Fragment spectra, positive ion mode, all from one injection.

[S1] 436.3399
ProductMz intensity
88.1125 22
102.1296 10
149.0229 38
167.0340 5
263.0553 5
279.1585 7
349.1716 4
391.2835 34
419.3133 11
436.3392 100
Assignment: The ion is C26H46NO4+. This scan alone may not settle the call. tR 849 s.
Peak formulas, by exact mass: 149.0229 C8H5O3+; 167.0340 C8H7O4+; 279.1585 C16H23O4+; 391.2835 C24H39O4+ (C2H7N lost); 419.3133 C26H43O4+ (NH3 lost); 436.3392 precursor

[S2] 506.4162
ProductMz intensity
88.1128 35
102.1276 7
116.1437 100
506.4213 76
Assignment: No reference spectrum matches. No formula scored well. By mass alone: 116.1437 C7H18N+, 102.1276 C6H16N+, 88.1128 C5H14N+. tR 958 s.

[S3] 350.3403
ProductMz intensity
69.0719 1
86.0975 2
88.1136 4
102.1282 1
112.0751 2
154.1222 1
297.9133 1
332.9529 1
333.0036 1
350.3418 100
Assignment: Tentative composition C23H44NO+. tR 886 s.

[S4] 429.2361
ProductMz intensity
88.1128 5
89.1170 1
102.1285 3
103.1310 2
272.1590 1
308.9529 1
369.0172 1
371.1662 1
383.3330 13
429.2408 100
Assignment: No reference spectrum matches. No formula scored well. By mass alone: 102.1285 C6H16N+, 88.1128 C5H14N+. tR 939 s.

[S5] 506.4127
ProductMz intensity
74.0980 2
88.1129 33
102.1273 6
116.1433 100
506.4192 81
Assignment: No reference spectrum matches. No formula scored well. By mass alone: 116.1433 C7H18N+, 102.1273 C6H16N+, 88.1129 C5H14N+. tR 925 s.

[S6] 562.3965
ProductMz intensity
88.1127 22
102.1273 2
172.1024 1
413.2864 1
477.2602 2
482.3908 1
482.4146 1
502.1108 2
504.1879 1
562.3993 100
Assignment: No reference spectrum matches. No formula scored well. By mass alone: 102.1273 C6H16N+, 88.1127 C5H14N+. tR 835 s.

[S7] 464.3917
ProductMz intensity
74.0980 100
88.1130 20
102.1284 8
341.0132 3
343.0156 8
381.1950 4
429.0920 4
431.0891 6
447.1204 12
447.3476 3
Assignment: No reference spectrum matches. No formula scored well. By mass alone: 102.1284 C6H16N+, 88.1130 C5H14N+. tR 860 s.

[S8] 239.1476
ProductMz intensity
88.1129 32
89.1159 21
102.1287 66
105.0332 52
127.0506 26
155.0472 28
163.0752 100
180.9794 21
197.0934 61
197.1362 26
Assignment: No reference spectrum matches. No formula scored well. Precursor loses C2H2O to 197.1362. By mass alone: 102.1287 C6H16N+, 88.1129 C5H14N+. tR 841 s.

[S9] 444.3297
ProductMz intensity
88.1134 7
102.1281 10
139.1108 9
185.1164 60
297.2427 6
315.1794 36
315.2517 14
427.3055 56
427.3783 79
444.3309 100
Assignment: Tentative composition C24H46NO6+. The call may need more than this one scan. tR 847 s.
Candidates for C24H42O6 [M+NH4]+, with the chance of each: CC(C)(C)CC(C)(C)c1ccc(OCCOCCOCCOCCOCCO)cc1 39%; none of these 61%
Peak formulas, by exact mass: 139.1108 C9H15O+; 185.1164 C10H17O3+; 297.2427 C18H33O3+; 315.1794 C16H27O6+; 315.2517 C18H35O4+; 427.3055 C24H43O6+ (NH3 lost); 444.3309 precursor

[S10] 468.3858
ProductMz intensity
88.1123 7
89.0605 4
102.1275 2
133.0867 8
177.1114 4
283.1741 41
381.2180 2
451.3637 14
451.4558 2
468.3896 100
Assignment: Ion C24H54NO7+, likely [M+NH4]+ of C24H50O7; structure open. This scan alone may not settle the call. tR 889 s.
Candidates for C24H50O7 [M+NH4]+, with the chance of each: Hexaethylene glycol monododecyl ether, CCCCCCCCCCCCOCCOCCOCCOCCOCCOCCO 32%; CCCCCCCCCCC(C)OCCOCCOCCOCCOCCOCCO (in silico) 3%; none of these 65%
Peak formulas, by exact mass: 283.1741 C12H27O7+; 451.3637 C24H51O7+ (NH3 lost); 468.3896 precursor

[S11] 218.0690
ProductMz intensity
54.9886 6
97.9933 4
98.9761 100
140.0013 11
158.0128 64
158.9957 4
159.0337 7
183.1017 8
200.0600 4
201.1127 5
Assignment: Probably not a sample metabolite as such: calcium adduct ion, CaC7H16NO4+. tR 881 s.

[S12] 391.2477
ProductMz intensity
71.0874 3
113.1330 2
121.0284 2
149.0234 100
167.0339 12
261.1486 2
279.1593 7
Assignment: Tentative composition C23H35O5+. The call may need more than this one scan. tR 952 s.
Peak formulas, by exact mass: 149.0234 C8H5O3+; 167.0339 C8H7O4+; 279.1593 C16H23O4+

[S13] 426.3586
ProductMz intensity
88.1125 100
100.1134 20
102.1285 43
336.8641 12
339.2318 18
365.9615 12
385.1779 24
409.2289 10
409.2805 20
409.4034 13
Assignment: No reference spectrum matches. Tentative formulas, best first: C25H48NO4+ (score 0.11, explains 25%). By mass alone: 102.1285 C6H16N+, 88.1125 C5H14N+. tR 836 s.

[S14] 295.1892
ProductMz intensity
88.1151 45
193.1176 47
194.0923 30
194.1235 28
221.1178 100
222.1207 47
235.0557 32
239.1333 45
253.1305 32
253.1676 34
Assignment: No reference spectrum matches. No formula scored well. tR 882 s.

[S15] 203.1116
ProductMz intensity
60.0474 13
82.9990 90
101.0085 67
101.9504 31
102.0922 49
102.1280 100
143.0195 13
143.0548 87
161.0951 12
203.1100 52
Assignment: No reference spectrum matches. No formula scored well. tR 901 s.

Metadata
Sample origin: Mus musculus
This injection: health: diabetic; material: retina; genotype: db/db; enos background: +/+
Title: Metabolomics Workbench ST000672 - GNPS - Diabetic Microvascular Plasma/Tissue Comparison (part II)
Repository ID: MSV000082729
